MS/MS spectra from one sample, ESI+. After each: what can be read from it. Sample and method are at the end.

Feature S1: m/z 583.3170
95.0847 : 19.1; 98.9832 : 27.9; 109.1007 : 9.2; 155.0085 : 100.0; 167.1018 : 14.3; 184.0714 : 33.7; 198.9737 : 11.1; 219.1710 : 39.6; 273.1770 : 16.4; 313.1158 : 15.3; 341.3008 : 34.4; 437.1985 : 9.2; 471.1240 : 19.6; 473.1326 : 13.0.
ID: Low-mass fragments fit 109.1007 C8H13+, 95.0847 C7H11+. No formula scored well. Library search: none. Retention time: 1194 s.

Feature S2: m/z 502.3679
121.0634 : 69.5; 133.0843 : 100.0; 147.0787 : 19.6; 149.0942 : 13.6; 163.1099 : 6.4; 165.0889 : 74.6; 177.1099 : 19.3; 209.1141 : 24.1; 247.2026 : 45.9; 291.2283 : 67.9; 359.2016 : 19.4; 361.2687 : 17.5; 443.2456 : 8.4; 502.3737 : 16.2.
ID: Tentative formulas, best first: C26H52N3O4S+ (77% of fragment height). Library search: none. Retention time: 1053 s.

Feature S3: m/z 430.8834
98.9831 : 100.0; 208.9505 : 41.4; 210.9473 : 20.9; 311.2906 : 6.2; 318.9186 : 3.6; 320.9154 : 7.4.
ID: Reads as inorganic or metal-containing ion. Confidence 0.80. Retention time: 1238 s.

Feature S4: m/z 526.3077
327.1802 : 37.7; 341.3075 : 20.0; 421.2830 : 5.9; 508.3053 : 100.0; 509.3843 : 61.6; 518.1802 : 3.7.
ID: Ion formula probably C33H40N3O3+. This scan alone may not settle the call. Much of the strong signal is not assigned to this ion. Retention time: 1231 s.

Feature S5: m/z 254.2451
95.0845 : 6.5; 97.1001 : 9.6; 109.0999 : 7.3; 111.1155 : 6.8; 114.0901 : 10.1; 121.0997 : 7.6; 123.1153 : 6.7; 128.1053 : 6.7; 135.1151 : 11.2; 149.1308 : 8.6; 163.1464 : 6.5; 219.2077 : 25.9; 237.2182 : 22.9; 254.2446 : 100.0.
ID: Mass differences fit NH3 to 237.2182, H2O + NH3 to 219.2077. No formula scored well. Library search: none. Retention time: 1217 s.

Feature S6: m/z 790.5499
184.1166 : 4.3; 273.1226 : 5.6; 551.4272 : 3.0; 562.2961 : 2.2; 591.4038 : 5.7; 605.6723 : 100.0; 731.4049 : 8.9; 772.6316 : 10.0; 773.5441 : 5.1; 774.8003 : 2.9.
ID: Ion formula probably C42H79NO10P+. What was isolated is the M+2 isotope of that ion. Retention time: 1199 s.

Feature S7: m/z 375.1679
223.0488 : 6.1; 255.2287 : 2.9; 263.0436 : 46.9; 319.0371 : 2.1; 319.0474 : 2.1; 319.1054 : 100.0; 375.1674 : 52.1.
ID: Mass differences fit C4H8 to 319.1054. Tentative formulas, best first: C16H28N2O6P+ (75% of fragment height). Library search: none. Retention time: 1014 s.

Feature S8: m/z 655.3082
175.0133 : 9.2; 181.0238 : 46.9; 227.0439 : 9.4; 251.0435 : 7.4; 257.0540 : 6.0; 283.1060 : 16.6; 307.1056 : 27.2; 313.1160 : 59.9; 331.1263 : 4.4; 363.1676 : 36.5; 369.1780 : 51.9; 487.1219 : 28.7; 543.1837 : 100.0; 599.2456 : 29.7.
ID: Mass differences fit C4H8 to 599.2456. Tentative formulas, best first: C31H47N2O13+ (98% of fragment height). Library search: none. Retention time: 1045 s.

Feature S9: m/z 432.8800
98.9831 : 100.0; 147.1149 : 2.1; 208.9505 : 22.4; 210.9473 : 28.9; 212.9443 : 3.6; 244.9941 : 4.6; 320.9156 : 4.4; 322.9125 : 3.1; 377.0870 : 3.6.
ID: Reads as inorganic or metal-containing ion. Confidence 0.80. Retention time: 1078 s.

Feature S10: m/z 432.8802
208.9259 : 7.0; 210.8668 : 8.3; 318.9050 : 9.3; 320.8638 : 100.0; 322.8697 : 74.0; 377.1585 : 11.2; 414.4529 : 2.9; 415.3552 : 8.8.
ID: Reads as inorganic or metal-containing ion. This scan alone may not settle the call. Confidence 0.76. Retention time: 1224 s.

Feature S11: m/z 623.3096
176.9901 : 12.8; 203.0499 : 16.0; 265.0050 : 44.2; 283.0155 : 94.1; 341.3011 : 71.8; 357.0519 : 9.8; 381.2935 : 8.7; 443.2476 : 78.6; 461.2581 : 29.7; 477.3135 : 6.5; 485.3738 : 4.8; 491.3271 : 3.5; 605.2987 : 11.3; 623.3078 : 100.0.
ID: Mass differences fit H2O to 605.2987, C6H10O5 to 461.2581, C6H12O6 to 443.2476. No formula scored well. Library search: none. Retention time: 1199 s.

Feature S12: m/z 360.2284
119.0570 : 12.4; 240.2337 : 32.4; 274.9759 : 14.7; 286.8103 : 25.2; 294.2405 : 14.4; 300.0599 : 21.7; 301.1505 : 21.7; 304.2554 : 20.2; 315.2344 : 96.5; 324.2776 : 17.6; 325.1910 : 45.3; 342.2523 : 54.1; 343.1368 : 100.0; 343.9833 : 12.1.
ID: Mass differences fit H2O + NH3 to 325.1910. No formula scored well. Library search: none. Retention time: 1051 s.

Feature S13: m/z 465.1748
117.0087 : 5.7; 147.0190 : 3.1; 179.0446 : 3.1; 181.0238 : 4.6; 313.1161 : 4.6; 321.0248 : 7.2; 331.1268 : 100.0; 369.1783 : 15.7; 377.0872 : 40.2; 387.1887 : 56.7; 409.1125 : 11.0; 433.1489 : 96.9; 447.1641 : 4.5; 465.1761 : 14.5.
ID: Mass differences fit CH4O to 433.1489, C4H8 to 409.1125. No formula scored well. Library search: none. Retention time: 996 s.

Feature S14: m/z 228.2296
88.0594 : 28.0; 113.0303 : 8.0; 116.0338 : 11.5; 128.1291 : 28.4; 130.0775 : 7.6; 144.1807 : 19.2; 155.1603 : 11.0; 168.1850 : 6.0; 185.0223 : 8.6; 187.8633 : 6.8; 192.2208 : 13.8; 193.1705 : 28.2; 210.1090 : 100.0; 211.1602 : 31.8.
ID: No formula scored well. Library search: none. Retention time: 1122 s.

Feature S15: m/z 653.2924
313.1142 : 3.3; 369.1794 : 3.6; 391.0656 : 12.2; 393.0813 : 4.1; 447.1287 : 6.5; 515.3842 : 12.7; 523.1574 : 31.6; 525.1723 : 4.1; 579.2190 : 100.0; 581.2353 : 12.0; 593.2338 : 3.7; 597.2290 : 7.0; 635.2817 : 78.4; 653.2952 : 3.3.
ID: Mass differences fit H2O to 635.2817. Tentative formulas, best first: C31H45N2O13+ (88% of fragment height). The first would be C31H44N2O13 as [M+H]+. Under C31H45N2O13+: main product ions: 635.2817 C31H43N2O12+, 597.2290 C27H37N2O13+, 581.2353 C27H37N2O12+, 579.2190 C27H35N2O12+, 525.1723 C23H29N2O12+, 523.1574 C23H27N2O12+, 447.1287 C22H23O10+, 393.0813 C18H17O10+, 391.0656 C18H15O10+. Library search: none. Retention time: 1082 s.

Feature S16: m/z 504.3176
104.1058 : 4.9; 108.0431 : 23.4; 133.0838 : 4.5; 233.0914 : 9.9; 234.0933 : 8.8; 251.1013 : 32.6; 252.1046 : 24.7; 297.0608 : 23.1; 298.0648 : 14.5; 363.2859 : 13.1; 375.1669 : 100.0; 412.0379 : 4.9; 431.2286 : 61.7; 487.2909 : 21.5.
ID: Mass differences fit NH3 to 487.2909. No formula scored well. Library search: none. Retention time: 1089 s.

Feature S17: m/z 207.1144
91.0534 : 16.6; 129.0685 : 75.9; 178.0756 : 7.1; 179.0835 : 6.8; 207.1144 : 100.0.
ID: Mass differences fit C6H6 to 129.0685. Low-mass fragments fit 91.0534 C7H7+. Often a marker: 91.0534 (benzyl or tropylium); isomers are possible. No formula scored well. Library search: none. Retention time: 1051 s.

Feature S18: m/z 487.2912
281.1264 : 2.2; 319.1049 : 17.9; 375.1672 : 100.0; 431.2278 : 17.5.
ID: Mass differences fit C4H8 to 431.2278. Tentative formulas, best first: C26H39N4O5+ (87% of fragment height). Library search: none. Retention time: 1119 s.

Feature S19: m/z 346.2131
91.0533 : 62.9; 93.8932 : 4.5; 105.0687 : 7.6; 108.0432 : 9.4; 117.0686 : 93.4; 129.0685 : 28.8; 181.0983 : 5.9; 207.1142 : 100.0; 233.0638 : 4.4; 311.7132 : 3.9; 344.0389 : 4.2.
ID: Ion formula probably C19H28N3O3+. Retention time: 977 s.

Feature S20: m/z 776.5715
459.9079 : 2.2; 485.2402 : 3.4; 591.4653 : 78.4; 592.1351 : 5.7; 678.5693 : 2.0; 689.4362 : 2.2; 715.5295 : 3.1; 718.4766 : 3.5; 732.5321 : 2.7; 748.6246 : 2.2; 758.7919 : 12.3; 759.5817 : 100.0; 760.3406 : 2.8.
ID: The ion is C38H82NO14+. This scan alone may not settle the call. Much of the strong signal is not assigned to this ion. Retention time: 999 s.

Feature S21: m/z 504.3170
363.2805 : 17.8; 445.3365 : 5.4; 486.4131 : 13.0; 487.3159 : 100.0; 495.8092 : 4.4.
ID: Tentative formulas, best first: C26H50NO4S2+ (59% of fragment height). The first would be C26H49NO4S2 as [M+H]+. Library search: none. Retention time: 1178 s.

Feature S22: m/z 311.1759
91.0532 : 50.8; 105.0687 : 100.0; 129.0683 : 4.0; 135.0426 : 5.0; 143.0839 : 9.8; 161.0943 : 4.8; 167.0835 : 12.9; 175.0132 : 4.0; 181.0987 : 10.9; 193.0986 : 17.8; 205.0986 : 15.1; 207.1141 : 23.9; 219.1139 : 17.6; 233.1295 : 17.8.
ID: Ion formula probably C19H23N2O2+. This scan alone may not settle the call. Retention time: 1092 s.

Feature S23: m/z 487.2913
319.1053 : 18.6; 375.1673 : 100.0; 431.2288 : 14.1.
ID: Mass differences fit C4H8 to 431.2288. Tentative formulas, best first: C26H39N4O5+ (88% of fragment height). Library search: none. Retention time: 1049 s.

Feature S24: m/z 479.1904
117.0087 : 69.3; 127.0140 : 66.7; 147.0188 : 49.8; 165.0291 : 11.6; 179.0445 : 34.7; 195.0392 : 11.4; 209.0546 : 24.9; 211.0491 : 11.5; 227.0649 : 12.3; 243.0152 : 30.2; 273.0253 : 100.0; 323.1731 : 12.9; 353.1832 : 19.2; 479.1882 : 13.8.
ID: Reads as calcium adduct ion (CaC18H35N2O10+). Confidence 0.51. Retention time: 989 s.

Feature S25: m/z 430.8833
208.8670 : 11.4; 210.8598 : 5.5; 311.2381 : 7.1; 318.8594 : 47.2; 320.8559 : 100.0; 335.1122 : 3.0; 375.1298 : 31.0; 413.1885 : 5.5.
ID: Reads as inorganic or metal-containing ion. Confidence 0.80. Retention time: 1036 s.

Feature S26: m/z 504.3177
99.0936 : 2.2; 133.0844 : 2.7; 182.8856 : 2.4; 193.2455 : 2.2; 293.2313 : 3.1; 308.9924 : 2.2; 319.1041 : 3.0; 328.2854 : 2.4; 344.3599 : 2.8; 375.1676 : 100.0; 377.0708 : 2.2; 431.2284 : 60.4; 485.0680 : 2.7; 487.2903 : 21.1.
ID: Mass differences fit NH3 to 487.2903. Tentative formulas, best first: C26H50NO4S2+ (58% of fragment height). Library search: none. Retention time: 1026 s.

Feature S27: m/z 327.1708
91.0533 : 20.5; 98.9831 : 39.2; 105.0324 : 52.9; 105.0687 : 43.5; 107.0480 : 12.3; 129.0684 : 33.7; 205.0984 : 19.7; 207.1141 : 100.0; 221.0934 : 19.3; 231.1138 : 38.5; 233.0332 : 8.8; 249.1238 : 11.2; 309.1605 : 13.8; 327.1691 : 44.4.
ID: Ion formula probably C19H23N2O3+. This scan alone may not settle the call. Retention time: 1034 s.

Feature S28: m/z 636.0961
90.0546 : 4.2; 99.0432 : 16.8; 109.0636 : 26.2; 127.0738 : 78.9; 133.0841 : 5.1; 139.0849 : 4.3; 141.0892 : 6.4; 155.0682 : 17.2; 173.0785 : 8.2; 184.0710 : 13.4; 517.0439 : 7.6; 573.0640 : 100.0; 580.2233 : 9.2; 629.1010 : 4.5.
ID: No formula scored well. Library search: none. Retention time: 1114 s.

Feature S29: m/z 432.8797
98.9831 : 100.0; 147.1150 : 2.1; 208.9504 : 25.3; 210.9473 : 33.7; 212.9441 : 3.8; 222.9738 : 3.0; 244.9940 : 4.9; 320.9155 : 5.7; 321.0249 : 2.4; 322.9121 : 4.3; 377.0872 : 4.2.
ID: Reads as inorganic or metal-containing ion. Confidence 0.80. Retention time: 1142 s.

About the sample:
Organism: Homo sapiens
Instrument: LTQ Orbitrap Velos
Preparation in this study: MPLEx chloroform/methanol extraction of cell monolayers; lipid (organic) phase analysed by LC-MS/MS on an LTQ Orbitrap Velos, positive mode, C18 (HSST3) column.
Sample metadata: treatment: mock infection; strain: Calu-3; method: lipidomics LC-MS/MS, positive mode, C18 column, LTQ Orbitrap Velos; extract: MPLEx chloroform/methanol, organic phase (lipids); time: 48 h; material: cultured lung cells, lipid extract
Study: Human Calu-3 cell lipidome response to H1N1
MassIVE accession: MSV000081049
